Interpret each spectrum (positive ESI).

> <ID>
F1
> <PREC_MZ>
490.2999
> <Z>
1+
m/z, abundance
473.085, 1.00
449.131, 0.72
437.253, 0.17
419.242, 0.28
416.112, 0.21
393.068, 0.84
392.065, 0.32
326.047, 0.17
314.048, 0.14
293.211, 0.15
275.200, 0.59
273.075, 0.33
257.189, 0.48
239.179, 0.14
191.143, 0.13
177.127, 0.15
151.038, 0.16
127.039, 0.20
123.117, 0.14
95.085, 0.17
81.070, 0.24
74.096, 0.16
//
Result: Ion formula probably C24H44NO9+. Some main peaks are unassigned, so the spectrum may be mixed. Elutes at 4.9 min.

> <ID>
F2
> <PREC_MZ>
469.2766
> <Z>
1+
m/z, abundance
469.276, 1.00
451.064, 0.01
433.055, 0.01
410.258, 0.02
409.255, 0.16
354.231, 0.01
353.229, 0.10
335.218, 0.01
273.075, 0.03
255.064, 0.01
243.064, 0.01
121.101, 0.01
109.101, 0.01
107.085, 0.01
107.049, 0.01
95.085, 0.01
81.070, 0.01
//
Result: Neutral losses: C2H4O2 to 409.255. Candidate ion formulas, none certain: C23H42NaO8+ 0.11. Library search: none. Elutes at 4.9 min.

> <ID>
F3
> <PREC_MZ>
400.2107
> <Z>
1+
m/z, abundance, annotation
400.211, 0.45, precursor
272.128, 0.13, C16H18NO3+
257.153, 0.16, C17H21O2+
247.166, 0.31, 
239.143, 0.13, C17H19O+
229.158, 0.10, C16H21O+
213.163, 0.32, C16H21+
211.148, 0.16, C16H19+
188.055, 1.00, C7H10NO5+
175.111, 0.11, C12H15O+
173.096, 0.10, C12H13O+
170.044, 0.42, C7H8NO4+
157.101, 0.15, C12H13+
155.085, 0.13, C12H11+
152.034, 0.38, C7H6NO3+
147.116, 0.11, C11H15+
144.065, 0.14, C6H10NO3+
144.029, 0.10, C5H6NO4+
126.018, 0.19, C5H4NO3+
102.055, 0.31, C4H8NO2+
100.039, 0.21, C4H6NO2+
84.044, 0.22, C4H6NO+
//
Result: Ion formula probably C23H30NO5+. Elutes at 4.9 min.

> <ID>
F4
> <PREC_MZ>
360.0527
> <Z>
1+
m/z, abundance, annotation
360.053, 0.53, precursor
343.045, 0.12, 
342.042, 1.00, C17H12NO5S+
327.019, 0.03, 
314.047, 0.04, 
299.024, 0.02, 
231.034, 0.03, 
60.045, 0.04, 
//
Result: C17H14NO6S+; most likely C17H13NO6S as [M+H]+. No structure assigned. Elutes at 4.9 min.

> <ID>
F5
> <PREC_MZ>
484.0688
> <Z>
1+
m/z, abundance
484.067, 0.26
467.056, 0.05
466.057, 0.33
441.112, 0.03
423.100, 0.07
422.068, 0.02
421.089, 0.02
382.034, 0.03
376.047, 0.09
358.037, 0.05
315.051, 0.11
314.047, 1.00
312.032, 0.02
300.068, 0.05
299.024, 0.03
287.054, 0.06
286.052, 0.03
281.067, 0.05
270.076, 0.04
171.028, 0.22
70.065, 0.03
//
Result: Neutral losses: H2O to 466.057. Low-mass fragments fit 171.028 C7H7O5+. Candidate ion formulas, none certain: C23H18NO9S+ 0.18. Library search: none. Elutes at 5.0 min.

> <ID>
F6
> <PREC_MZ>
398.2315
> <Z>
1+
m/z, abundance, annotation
398.232, 0.53, precursor
380.220, 0.19, C24H30NO3+
370.236, 0.16, C23H32NO3+
354.205, 0.17, C22H28NO3+
323.117, 0.16, 
292.107, 0.16, 
237.163, 0.18, C18H21+
229.194, 0.67, C17H25+
227.179, 0.22, C17H23+
199.148, 0.22, C15H19+
190.086, 0.17, C11H12NO2+
188.055, 1.00, 
173.132, 0.49, C13H17+
170.044, 0.58, C7H8NO4+
159.116, 0.26, C12H15+
152.034, 0.56, C7H6NO3+
146.060, 0.22, C9H8NO+
107.085, 0.16, C8H11+
105.070, 0.16, C8H9+
102.055, 0.45, C4H8NO2+
84.044, 0.34, C4H6NO+
81.070, 0.20, C6H9+
//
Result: C24H32NO4+; most likely C24H31NO4 as [M+H]+. No structure assigned. Likely class: Pyrrolines. Elutes at 5.0 min.
Possible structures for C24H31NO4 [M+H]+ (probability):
Altercrasin E, CC=CC1C=C2C=CC3CC(C)CCC3C2(C)C(=O)C12C(=O)NC(C(C)O)C2=O 15%
CC=CC=CC1C=CC2CC(C)C=CC2C1(C)C(O)=C1C(=O)NC(C(C)O)C1=O (in silico) 10%
something else 75%

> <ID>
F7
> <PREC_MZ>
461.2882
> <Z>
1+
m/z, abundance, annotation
461.291, 0.62, precursor
444.106, 0.21, 
443.277, 0.60, C27H39O5+
443.034, 0.47, 
426.270, 0.17, 
425.267, 1.00, C27H37O4+
407.257, 0.50, C27H35O3+
389.246, 0.14, C27H33O2+
365.058, 0.38, 
344.058, 0.39, 
328.063, 0.39, 
326.047, 0.22, 
313.215, 0.15, C21H29O2+
311.200, 0.16, C21H27O2+
300.068, 0.26, 
298.052, 0.13, 
283.168, 0.19, C19H23O2+
271.059, 0.23, 
265.158, 0.17, 
127.962, 0.18, 
113.059, 0.32, C6H9O2+
85.065, 0.41, C5H9O+
//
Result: C27H41O6+; most likely C27H40O6 as [M+H]+. No structure assigned. Likely class: Steroids and steroid derivatives. Elutes at 5.0 min.
Possible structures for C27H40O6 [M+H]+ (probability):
Lucidenic acid N, CC(CCC(=O)O)C1CC(=O)C2(C)C3=C(C(=O)CC12C)C1(C)CCC(O)C(C)(C)C1CC3O 31%
Namogenin c, C=C1CCC2(OC1)OC1CC3(O)C4CC=C5CC(O)CC(O)C5(C)C4CCC3(C)C1(O)C2C 4%
something else 65%

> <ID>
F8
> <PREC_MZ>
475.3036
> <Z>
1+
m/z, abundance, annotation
475.305, 0.10, precursor
457.299, 0.19, 
439.286, 0.14, 
311.200, 0.10, C21H27O2+
291.195, 0.11, C18H27O3+
221.117, 1.00, C13H17O3+
203.106, 0.10, C13H15O2+
181.122, 0.14, C11H17O2+
179.106, 0.08, C11H15O2+
163.111, 0.11, C11H15O+
153.091, 0.29, C9H13O2+
135.080, 0.12, C9H11O+
129.091, 0.15, C7H13O2+
121.101, 0.17, 
111.080, 0.31, C7H11O+
107.085, 0.09, C8H11+
97.065, 0.10, C6H9O+
93.070, 0.14, C7H9+
83.085, 0.13, C6H11+
81.070, 0.14, C6H9+
71.049, 0.59, C4H7O+
69.070, 0.09, C5H9+
//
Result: Ion formula probably C28H43O6+. Elutes at 5.0 min.

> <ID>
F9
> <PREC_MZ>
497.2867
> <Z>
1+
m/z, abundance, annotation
497.287, 1.00, precursor
482.060, 0.01, 
479.276, 0.01, C28H40NaO5+
439.244, 0.04, C25H36NaO5+
428.210, 0.02, 
427.207, 0.11, C23H32NaO6+
320.083, 0.01, 
319.081, 0.01, 
273.075, 0.02, C15H13O5+
272.066, 0.01, 
271.059, 0.01, 
243.064, 0.01, C14H11O4+
151.039, 0.01, C8H7O3+
121.101, 0.01, 
109.101, 0.01, C8H13+
95.085, 0.01, C7H11+
95.049, 0.01, C6H7O+
93.070, 0.01, C7H9+
81.070, 0.01, C6H9+
//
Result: C28H42NaO6+; most likely C28H42O6 as [M+Na]+. No structure assigned. Elutes at 5.0 min.

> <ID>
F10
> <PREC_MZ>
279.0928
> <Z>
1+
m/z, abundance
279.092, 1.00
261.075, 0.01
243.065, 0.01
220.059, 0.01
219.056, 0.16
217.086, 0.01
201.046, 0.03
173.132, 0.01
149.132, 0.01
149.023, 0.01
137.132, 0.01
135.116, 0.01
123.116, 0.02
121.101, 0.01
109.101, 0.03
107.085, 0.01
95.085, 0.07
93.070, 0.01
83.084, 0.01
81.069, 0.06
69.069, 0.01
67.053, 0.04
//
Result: Composition C18H16OP+; not identified further. Elutes at 5.0 min.

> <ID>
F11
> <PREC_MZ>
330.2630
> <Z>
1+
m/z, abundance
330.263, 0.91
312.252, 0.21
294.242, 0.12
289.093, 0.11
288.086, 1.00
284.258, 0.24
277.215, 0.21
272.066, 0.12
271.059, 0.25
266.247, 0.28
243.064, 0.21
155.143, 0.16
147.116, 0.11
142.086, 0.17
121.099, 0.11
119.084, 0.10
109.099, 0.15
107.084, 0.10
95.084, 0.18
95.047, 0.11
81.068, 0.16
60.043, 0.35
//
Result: Composition C18H36NO4+; not identified further. A better scan would help confirm this. Elutes at 5.0 min.

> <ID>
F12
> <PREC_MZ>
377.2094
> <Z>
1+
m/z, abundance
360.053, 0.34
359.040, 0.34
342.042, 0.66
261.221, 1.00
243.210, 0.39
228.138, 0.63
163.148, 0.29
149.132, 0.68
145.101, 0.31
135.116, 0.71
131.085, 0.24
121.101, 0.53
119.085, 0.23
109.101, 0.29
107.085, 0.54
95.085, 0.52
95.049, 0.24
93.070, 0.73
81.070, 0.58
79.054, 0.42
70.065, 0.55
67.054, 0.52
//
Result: Low-mass fragments fit 163.148 C12H19+, 149.132 C11H17+, 145.101 C11H13+, 135.116 C10H15+, 131.085 C10H11+, 119.085 C9H11+, 109.101 C8H13+, 107.085 C8H11+, 95.085 C7H11+, 95.049 C6H7O+, 93.070 C7H9+, 81.070 C6H9+, 79.054 C6H7+, 70.065 C4H8N+, 67.054 C5H7+. Candidate ion formulas, none certain: C20H30ClN4O+ 0.22. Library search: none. Elutes at 5.0 min.

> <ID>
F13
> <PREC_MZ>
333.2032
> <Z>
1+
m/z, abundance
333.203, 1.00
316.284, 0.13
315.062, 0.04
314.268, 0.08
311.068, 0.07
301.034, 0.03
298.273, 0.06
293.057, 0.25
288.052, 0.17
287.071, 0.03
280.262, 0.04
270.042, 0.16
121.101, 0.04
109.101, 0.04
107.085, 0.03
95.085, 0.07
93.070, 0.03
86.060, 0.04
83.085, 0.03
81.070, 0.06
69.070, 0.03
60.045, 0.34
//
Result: Ion formula probably C18H30NaO4+. A better scan would help confirm this. Elutes at 5.0 min.

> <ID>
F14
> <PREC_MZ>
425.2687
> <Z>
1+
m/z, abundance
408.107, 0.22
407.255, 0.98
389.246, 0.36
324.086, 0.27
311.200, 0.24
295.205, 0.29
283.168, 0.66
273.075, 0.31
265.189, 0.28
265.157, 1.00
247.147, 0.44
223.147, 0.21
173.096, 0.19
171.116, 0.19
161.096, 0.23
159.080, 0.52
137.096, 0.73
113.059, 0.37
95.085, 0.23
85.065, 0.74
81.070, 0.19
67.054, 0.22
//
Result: Low-mass fragments fit 171.116 C13H15+, 137.096 C9H13O+, 113.059 C6H9O2+, 95.085 C7H11+, 85.065 C5H9O+, 81.070 C6H9+, 67.054 C5H7+. No confident formula. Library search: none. Elutes at 5.0 min.

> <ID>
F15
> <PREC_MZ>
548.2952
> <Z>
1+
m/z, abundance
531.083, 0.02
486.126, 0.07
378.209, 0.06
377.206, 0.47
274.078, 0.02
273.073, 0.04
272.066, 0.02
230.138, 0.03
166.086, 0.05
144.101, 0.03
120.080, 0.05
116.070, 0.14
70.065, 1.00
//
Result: Low-mass fragments fit 120.080 C8H10N+, 116.070 C5H10NO2+, 70.065 C4H8N+. Candidate ion formulas, none certain: C28H42N3O8+ 0.11. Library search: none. Elutes at 5.0 min.

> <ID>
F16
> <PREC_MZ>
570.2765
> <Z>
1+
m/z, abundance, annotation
570.276, 1.00, precursor
470.224, 0.02, 
424.212, 0.06, 
423.209, 0.52, C19H32N2NaO7+
323.156, 0.03, 
310.144, 0.07, 
309.141, 0.95, C13H22N2NaO5+
212.089, 0.35, C8H15NNaO4+
209.089, 0.02, 
138.052, 0.06, C5H9NNaO2+
//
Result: C28H41N3NaO8+; most likely C28H41N3O8 as [M+Na]+. No structure assigned. Elutes at 5.1 min.

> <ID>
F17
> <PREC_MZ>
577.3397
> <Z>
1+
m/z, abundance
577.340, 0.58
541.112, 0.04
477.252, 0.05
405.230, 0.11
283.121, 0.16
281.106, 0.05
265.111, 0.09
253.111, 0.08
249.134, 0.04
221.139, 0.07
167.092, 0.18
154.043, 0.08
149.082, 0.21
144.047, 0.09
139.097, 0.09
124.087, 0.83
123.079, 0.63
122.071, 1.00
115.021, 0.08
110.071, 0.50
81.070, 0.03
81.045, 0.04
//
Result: Low-mass fragments fit 167.092 C7H11N4O+, 149.082 C7H9N4+, 139.097 C6H11N4+, 124.087 C6H10N3+, 122.071 C6H8N3+, 110.071 C5H8N3+. Candidate ion formulas, none certain: C30H49N4O5S+ 0.46. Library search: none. Elutes at 5.1 min.

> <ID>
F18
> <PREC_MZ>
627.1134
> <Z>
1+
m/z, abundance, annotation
573.084, 0.12, C30H21O10S+
545.089, 0.11, C29H21O9S+
487.082, 0.13, C27H19O7S+
305.065, 0.17, C15H13O7+
303.031, 0.29, C15H11O5S+
301.016, 0.16, C15H9O5S+
291.031, 0.38, C14H11O5S+
289.073, 0.13, C12H17O6S+
275.036, 0.38, C14H11O4S+
273.074, 0.90, C15H13O5+
273.021, 0.56, C14H9O4S+
272.067, 1.00, C15H12O5+•
271.059, 0.15, C15H11O5+
263.056, 0.34, 
261.075, 0.44, C14H13O5+
259.041, 0.11, C14H11O3S+
247.041, 0.49, C13H11O3S+
243.064, 0.46, C14H11O4+
235.060, 0.13, C12H11O5+
229.049, 0.11, C13H9O4+
219.065, 0.27, C12H11O4+
191.070, 0.21, C11H11O3+
//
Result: Ion formula probably C30H27O13S+. This ion alone may not settle the call. Elutes at 5.1 min.

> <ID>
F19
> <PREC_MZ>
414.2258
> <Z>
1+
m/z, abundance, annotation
414.227, 1.00, precursor
324.195, 0.26, C21H26NO2+
295.166, 0.18, 
282.184, 0.25, C19H24NO+
267.171, 0.22, 
226.107, 0.22, C11H16NO4+
225.163, 0.24, C17H21+
208.096, 0.20, C11H14NO3+
190.086, 0.20, C11H12NO2+
188.055, 0.49, C7H10NO5+
182.081, 0.26, C9H12NO3+
180.065, 0.21, C9H10NO3+
170.044, 0.18, C7H8NO4+
169.101, 0.17, C13H13+
166.086, 0.17, C9H12NO2+
164.070, 0.70, C9H10NO2+
161.132, 0.51, C12H17+
152.034, 0.33, C7H6NO3+
105.070, 0.56, C8H9+
102.055, 0.22, C4H8NO2+
84.044, 0.19, C4H6NO+
70.065, 0.35, C4H8N+
//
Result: C24H32NO5+; most likely C24H31NO5 as [M+H]+. No structure assigned. A better scan would help confirm this. Elutes at 5.2 min.

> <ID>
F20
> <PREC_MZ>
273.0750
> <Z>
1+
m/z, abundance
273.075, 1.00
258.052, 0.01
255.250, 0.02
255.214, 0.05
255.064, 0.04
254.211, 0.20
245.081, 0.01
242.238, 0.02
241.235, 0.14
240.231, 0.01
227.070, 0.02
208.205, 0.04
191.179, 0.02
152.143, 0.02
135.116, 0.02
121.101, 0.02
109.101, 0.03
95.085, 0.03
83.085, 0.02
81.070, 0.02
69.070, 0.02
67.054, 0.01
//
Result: Ion formula probably C15H13O5+. May be an in-source fragment. Elutes at 5.2 min.

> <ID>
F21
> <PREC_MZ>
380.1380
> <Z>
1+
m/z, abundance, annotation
380.138, 1.00, precursor
324.120, 0.02, 
323.117, 0.14, C22H15N2O+
133.084, 0.04, 
132.080, 0.86, C9H10N+
91.054, 0.34, C7H7+ benzyl/tropylium
//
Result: Likely Benzomalvin B, CN1C(=O)c2ccccc2-n2c(nc3ccccc3c2=O)C1=Cc1ccccc1 (C24H17N3O2, [M+H]+). Likely class: Pyrimidodiazepines. Elutes at 5.2 min.
Possible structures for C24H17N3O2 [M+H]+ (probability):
Benzomalvin B, CN1C(=O)c2ccccc2-n2c(nc3ccccc3c2=O)C1=Cc1ccccc1 73%
something else 27%

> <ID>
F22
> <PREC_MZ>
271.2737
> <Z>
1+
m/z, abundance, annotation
271.274, 0.35, precursor
254.247, 0.13, C16H32NO+
254.211, 0.13, 
241.235, 0.09, 
240.231, 1.00, C15H30NO+
208.205, 0.03, 
183.174, 0.03, 
109.101, 0.03, 
95.085, 0.04, 
72.081, 0.03, 
69.070, 0.02, 
//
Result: Tentatively N-[3-(methylamino)propyl]dodecanamide, CCCCCCCCCCCC(=O)NCCCNC or a related isomer (C16H34N2O, [M+H]+). Elutes at 5.2 min.
Possible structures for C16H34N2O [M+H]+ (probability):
N-[3-(methylamino)propyl]dodecanamide, CCCCCCCCCCCC(=O)NCCCNC 65%
something else 35%

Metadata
Species: Alternaria
Acquired on: Q Exactive
Preparation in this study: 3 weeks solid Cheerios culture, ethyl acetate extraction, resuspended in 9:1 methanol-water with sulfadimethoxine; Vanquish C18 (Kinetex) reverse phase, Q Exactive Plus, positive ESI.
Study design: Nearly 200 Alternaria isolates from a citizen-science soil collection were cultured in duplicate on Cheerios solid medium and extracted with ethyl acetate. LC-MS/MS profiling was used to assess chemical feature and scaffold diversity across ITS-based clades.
Time: 3 weeks
Extract: ethyl acetate
Material: fungal culture extract
Method: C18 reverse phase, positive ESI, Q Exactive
Title: Chemical and Genetic Fungal Diversity
